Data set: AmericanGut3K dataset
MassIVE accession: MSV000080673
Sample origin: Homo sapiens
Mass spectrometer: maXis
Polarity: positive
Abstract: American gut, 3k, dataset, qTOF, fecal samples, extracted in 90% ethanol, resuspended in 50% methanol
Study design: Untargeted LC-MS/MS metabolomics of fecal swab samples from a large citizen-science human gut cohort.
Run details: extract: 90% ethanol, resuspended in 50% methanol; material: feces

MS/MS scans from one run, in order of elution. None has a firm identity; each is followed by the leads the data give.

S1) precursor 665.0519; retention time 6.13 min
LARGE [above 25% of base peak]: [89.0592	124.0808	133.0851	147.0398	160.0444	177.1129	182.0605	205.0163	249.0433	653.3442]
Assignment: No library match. No confident formula.

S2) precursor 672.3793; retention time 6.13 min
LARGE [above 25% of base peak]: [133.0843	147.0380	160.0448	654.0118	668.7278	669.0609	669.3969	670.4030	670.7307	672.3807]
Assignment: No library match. No confident formula.

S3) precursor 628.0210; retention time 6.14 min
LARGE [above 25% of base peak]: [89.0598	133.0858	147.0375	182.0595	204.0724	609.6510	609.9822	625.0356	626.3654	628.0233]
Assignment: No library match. No confident formula.

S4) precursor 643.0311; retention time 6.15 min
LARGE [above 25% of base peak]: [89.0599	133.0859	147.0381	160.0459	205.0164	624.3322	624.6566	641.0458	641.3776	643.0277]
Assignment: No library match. No confident formula.

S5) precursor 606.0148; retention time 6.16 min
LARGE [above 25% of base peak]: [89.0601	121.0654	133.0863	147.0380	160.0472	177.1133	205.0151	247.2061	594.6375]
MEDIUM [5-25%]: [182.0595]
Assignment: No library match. No confident formula.

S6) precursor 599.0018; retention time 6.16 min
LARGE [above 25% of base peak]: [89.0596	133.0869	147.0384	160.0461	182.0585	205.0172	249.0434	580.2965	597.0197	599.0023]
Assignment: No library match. No confident formula.

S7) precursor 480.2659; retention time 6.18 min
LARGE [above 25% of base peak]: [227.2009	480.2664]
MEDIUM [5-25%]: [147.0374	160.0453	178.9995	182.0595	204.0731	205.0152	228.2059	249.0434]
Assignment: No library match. No confident formula.

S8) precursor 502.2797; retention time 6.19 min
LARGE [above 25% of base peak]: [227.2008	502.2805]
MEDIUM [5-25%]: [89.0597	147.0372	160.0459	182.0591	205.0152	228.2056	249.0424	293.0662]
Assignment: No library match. No confident formula.

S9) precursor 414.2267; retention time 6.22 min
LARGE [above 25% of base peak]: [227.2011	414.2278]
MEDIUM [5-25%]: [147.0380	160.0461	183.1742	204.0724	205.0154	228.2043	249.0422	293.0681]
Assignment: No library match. No confident formula.

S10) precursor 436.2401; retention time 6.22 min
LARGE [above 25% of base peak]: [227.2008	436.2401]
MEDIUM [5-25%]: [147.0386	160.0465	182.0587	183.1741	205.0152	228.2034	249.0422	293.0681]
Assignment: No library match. No confident formula.

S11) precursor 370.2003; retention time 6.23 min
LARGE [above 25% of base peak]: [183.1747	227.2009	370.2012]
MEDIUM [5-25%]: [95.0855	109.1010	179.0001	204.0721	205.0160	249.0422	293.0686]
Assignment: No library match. No confident formula.

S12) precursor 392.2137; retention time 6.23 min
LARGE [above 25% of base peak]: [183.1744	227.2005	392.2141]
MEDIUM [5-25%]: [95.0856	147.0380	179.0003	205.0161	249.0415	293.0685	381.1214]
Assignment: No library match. No confident formula.

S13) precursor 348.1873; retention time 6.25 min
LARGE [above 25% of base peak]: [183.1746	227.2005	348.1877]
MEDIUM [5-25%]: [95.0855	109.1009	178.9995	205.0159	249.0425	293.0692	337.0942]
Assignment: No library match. No confident formula.

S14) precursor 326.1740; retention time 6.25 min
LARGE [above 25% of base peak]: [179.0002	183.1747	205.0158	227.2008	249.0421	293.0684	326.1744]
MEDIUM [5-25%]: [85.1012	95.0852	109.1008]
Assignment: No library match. No confident formula.

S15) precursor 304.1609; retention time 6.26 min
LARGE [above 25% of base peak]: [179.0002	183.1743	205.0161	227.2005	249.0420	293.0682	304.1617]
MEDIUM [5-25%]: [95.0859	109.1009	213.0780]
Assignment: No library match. No confident formula.

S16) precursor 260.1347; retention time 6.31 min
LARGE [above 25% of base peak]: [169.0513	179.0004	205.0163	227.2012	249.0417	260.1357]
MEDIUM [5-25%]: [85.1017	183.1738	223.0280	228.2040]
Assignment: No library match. No confident formula.

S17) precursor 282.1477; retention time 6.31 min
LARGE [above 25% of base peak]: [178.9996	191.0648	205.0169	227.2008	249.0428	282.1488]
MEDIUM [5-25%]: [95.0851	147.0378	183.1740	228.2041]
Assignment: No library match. No confident formula.

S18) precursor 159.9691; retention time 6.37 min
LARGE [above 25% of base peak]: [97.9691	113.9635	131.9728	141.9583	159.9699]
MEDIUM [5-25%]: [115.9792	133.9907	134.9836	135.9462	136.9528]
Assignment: Reads as inorganic or metal-containing ion.

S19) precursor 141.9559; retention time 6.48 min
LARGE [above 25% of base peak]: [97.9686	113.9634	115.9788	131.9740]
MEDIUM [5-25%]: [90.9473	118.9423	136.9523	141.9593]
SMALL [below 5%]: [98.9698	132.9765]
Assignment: Reads as inorganic or metal-containing ion.

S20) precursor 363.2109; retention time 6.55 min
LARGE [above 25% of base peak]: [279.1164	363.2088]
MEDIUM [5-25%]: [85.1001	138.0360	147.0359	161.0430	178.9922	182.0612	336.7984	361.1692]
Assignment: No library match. No confident formula.

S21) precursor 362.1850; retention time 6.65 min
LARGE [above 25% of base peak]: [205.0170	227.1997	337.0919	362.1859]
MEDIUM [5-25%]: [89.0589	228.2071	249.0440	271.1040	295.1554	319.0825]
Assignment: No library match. No confident formula.

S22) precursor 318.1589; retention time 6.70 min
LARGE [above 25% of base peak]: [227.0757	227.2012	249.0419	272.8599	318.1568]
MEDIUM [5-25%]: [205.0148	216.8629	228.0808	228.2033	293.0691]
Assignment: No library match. No confident formula.

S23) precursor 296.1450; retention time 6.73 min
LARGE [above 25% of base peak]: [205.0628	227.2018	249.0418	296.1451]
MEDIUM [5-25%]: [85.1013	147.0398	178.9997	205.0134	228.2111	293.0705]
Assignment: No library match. No confident formula.

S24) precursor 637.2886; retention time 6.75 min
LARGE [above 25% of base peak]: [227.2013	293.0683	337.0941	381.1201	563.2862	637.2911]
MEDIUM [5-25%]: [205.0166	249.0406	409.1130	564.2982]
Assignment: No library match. No confident formula. Precursor loses C2H2O3 to 563.2862.

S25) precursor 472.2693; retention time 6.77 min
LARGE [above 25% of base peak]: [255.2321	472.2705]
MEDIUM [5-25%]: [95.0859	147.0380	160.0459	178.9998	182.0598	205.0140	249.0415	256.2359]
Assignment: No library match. No confident formula.

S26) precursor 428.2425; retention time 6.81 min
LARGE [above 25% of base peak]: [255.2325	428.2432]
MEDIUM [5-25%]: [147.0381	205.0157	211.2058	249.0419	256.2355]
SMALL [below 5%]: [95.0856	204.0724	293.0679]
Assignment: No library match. No confident formula.

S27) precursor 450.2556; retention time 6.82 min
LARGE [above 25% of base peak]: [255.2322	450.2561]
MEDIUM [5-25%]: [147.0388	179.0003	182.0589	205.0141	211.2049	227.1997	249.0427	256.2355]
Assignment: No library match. No confident formula.

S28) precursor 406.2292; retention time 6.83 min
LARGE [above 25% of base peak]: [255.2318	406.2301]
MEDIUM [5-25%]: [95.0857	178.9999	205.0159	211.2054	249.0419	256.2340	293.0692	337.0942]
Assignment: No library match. No confident formula.

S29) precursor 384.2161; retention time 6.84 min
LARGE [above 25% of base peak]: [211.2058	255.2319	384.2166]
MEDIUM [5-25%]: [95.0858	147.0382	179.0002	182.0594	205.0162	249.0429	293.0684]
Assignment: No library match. No confident formula.

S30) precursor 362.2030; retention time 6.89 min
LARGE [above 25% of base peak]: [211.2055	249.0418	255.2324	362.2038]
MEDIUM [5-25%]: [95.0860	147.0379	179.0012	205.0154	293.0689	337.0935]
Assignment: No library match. No confident formula.

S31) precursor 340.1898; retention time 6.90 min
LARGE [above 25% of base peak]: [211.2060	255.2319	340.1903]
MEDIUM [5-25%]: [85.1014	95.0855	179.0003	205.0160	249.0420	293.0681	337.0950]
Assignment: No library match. No confident formula.

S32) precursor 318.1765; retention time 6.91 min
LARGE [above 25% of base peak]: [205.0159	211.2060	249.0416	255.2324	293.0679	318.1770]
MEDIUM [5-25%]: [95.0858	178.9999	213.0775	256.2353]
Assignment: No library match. No confident formula.

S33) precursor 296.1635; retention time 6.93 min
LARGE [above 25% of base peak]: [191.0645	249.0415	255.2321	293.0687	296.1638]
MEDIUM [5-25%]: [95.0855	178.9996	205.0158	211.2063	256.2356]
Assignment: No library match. No confident formula.

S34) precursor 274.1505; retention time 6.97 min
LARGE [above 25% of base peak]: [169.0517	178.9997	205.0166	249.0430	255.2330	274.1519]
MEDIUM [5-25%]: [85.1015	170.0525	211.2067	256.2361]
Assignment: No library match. No confident formula.
